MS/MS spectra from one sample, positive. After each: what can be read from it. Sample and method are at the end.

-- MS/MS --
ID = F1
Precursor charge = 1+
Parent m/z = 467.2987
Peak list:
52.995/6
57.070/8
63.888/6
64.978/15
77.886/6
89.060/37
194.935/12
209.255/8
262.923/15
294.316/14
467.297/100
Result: Tentative composition C24H44NaO7+. Another ion of the same compound would help confirm this. It comes off at 7.1 min.

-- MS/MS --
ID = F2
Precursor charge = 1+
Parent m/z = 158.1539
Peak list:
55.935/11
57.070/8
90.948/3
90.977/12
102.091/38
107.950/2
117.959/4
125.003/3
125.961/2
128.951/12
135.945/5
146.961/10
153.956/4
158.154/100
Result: Likely formula C9H19NO ([M+H]+, ion C9H20NO+). It comes off at 7.1 min.

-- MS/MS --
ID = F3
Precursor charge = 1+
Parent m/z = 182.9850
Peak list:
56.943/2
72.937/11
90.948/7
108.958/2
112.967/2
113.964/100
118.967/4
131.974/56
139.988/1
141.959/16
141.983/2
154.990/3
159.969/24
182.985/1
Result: Reads as inorganic or metal-containing ion. (p = 0.80). It comes off at 7.2 min.
